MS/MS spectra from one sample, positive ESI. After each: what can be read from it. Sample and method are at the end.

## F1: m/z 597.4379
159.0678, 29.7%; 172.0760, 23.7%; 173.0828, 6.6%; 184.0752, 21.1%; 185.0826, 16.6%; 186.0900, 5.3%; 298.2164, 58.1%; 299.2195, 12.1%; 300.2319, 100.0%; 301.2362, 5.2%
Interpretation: Ranked ion formulas (unconfirmed): C35H57N4O4+, score 0.10. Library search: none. Elutes at 1004 s.

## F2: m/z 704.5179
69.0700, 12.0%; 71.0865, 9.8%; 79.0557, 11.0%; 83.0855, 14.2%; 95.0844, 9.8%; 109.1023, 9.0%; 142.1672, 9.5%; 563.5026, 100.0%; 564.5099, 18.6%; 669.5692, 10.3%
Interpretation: Small ions: 83.0855 C6H11+, 69.0700 C5H9+. Formula: undetermined. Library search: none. Elutes at 1047 s.

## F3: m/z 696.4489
71.0491, 41.2% [C4H7O+]; 85.0279, 100.0% [C4H5O2+]; 111.0448, 26.2% [C6H7O2+]; 129.0543, 30.3% [C6H9O3+]; 147.0656, 60.6% [C6H11O4+]; 153.1271, 33.7% [C10H17O+]; 163.1488, 28.2% [C12H19+]; 171.1386, 71.5% [C10H19O2+]; 181.1594, 29.3% [C12H21O+]; 199.1688, 62.5% [C12H23O2+]
Interpretation: [M+NH4]+ of C34H62O13; a weak lead is CCCCCCCCCC(CC(=O)OC(CCCCCCC)CC(=O)O)OC1OC(C)C(O)C(O)C1OC1OC(C)C(O)C(O)C1O or something close to it. Estimated probability 0.51. Elutes at 1053 s.
Structure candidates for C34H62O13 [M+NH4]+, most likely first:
- CCCCCCCCCC(CC(=O)OC(CCCCCCC)CC(=O)O)OC1OC(C)C(O)C(O)C1OC1OC(C)C(O)C(O)C1O 7%
- CCCCCCCCCC(CC(=O)O)OC(=O)CC(CCCCCCC)OC1OC(C)C(O)C(O)C1OC1OC(C)C(O)C(O)C1O 5%
- something else 88%

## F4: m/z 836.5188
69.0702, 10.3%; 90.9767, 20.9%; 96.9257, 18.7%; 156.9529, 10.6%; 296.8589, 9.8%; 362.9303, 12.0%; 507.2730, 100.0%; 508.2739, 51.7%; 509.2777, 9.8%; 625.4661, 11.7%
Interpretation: Small ions: 69.0702 C5H9+. Formula: undetermined. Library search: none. Elutes at 1090 s.

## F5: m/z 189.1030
62.9285, 16.5%; 65.0389, 21.5% [C5H5+]; 106.0653, 26.5% [C7H8N+]; 116.0492, 22.1% [C8H6N+]; 118.0651, 84.7% [C8H8N+]; 130.0658, 20.9% [C9H8N+]; 144.0815, 29.6% [C10H10N+]; 169.0767, 36.1%; 171.0921, 73.8% [C11H11N2+]; 187.0872, 100.0%
Interpretation: Tentative composition C11H13N2O+. Estimated probability 0.87. Elutes at 1104 s.
Structure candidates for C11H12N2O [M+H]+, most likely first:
- Antipyrine, Cc1cc(=O)n(-c2ccccc2)n1C 11%
- something else 89%

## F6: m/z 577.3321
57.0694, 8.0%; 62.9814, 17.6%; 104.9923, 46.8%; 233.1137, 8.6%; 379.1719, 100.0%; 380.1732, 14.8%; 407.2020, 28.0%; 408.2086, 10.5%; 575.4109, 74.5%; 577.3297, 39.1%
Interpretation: Small ions: 57.0694 C4H9+. Formula: undetermined. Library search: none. Elutes at 1105 s.

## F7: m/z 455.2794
81.0686, 12.1%; 93.0706, 27.5% [C7H9+]; 105.0454, 16.3%; 105.0712, 13.6%; 117.0709, 18.4% [C9H9+]; 119.0847, 14.6% [C9H11+]; 121.0667, 12.2%; 191.0706, 11.6% [C11H11O3+]; 193.0489, 13.0% [C10H9O4+]; 197.0809, 100.0% [C10H13O4+]
Interpretation: Tentative composition C28H39O5+. Estimated probability 0.84. Elutes at 1125 s.

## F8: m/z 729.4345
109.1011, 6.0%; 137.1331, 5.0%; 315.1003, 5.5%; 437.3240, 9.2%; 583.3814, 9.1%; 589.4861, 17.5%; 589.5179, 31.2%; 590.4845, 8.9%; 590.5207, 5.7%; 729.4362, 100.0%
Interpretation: Small ions: 137.1331 C10H17+, 109.1011 C8H13+. Formula: undetermined. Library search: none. Elutes at 1134 s.

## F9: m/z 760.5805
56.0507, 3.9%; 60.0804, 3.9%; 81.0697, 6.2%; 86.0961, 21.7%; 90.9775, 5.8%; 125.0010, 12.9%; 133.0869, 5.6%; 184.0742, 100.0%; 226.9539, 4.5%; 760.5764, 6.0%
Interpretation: Small ions: 133.0869 C6H13O3+, 86.0961 C5H12N+, 81.0697 C6H9+. Formula: undetermined. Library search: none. Elutes at 1147 s.

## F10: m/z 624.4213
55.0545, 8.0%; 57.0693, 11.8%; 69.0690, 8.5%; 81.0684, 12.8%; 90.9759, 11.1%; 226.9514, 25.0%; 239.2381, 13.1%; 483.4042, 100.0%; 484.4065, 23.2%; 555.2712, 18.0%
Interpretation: Mass differences fit C2H8NO4P to 483.4042. Small ions: 57.0693 C4H9+, 55.0545 C4H7+. Formula: undetermined. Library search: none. Elutes at 1168 s.

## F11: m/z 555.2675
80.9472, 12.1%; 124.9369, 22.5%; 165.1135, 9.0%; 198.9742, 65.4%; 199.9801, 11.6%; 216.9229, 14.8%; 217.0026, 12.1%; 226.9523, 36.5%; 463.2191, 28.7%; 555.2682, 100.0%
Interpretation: Formula: undetermined. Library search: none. Elutes at 1172 s.

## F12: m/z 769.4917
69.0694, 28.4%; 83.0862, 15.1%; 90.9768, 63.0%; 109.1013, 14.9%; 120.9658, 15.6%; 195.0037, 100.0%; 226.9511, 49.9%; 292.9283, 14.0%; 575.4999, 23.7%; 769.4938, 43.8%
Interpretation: Small ions: 109.1013 C8H13+, 83.0862 C6H11+, 69.0694 C5H9+. Formula: undetermined. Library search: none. Elutes at 1214 s.

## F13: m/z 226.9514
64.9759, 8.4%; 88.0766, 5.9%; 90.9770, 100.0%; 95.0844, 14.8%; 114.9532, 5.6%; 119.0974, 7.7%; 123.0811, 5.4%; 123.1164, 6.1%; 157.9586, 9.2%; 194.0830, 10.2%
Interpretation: Formula: undetermined. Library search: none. Elutes at 1234 s.

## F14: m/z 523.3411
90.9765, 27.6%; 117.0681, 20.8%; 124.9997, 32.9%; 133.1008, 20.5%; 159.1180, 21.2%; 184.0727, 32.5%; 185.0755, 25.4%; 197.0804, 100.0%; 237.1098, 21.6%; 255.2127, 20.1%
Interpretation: Small ions: 133.1008 C10H13+. Formula: undetermined. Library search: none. Elutes at 1235 s.

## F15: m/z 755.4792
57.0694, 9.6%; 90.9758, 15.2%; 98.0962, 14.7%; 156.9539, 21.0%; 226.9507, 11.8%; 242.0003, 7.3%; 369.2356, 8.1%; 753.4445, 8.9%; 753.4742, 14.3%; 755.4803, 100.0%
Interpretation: Small ions: 98.0962 C6H12N+, 57.0694 C4H9+. Formula: undetermined. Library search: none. Elutes at 1285 s.

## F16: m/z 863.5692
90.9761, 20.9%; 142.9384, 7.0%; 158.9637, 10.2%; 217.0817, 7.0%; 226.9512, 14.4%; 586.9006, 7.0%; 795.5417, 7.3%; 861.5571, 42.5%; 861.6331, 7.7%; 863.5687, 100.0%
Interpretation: Formula: undetermined. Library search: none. Elutes at 1371 s.

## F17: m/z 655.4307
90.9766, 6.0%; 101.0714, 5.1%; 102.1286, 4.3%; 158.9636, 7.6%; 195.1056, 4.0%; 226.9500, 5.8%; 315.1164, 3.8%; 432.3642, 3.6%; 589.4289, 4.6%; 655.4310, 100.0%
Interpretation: Small ions: 102.1286 C6H16N+, 101.0714 C4H9N2O+. Formula: undetermined. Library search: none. Elutes at 1381 s.

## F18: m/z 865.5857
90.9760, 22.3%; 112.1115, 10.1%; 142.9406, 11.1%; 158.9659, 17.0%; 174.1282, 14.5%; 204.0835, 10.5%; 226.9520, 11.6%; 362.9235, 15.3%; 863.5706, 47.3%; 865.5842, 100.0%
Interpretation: Small ions: 174.1282 C12H16N+, 112.1115 C7H14N+. Formula: undetermined. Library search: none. Elutes at 1384 s.

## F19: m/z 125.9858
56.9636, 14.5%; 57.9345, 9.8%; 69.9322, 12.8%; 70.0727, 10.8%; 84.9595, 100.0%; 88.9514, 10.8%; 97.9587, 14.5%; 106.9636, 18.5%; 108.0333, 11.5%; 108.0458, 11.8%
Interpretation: Likely inorganic or metal-containing ion. Estimated probability 0.65. Elutes at 1734 s.

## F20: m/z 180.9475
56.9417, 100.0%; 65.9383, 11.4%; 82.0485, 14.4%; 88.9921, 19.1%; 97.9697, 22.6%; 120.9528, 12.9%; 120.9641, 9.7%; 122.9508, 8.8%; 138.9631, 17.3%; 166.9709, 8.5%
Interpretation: Likely inorganic or metal-containing ion. Estimated probability 0.65. Elutes at 1756 s.

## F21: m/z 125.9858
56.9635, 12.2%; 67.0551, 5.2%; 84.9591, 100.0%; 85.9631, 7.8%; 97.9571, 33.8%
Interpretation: Likely inorganic or metal-containing ion. Estimated probability 0.65. Elutes at 1764 s.

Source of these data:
Sample origin: Pseudomonas aeruginosa
MS platform: timsTOF Pro
Strain: isolate Psae1837
Medium: LB medium
Time: grown to OD600 about 2
Method: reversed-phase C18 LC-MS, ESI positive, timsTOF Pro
Extract: methanol
Material: bacterial cell pellet
Title: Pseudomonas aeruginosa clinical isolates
Keywords: Pseudomonas aeruginosa
